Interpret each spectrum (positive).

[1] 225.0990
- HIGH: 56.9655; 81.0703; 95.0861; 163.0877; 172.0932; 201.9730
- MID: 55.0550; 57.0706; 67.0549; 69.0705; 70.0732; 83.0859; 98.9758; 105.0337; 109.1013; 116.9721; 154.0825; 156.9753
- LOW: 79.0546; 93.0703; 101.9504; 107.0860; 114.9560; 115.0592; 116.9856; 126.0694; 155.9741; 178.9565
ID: Reads as inorganic or metal-containing ion. This scan alone may not settle the call. Confidence 0.78. tR 374 s.

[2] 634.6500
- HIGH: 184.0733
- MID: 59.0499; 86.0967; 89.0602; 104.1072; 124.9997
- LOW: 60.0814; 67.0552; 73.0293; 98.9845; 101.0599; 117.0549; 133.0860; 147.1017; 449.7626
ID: Fragments with one fitting formula: 117.0549 C5H9O3+, 104.1072 C5H14NO+, 89.0602 C4H9O2+, 86.0967 C5H12N+, 60.0814 C3H10N+, 59.0499 C3H7O+. tR 374 s.

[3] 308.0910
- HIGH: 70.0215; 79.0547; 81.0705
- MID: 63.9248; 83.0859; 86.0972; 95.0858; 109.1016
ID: Fragments with one fitting formula: 109.1016 C8H13+, 95.0858 C7H11+, 86.0972 C5H12N+, 83.0859 C6H11+, 81.0705 C6H9+, 79.0547 C6H7+. tR 374 s.

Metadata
Sample origin: Papio
Acquired on: Q Exactive
Preparation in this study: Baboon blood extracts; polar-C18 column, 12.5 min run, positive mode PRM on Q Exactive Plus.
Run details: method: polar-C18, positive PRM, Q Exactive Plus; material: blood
Study: Massive UTEP BB Pos PRM 04192019
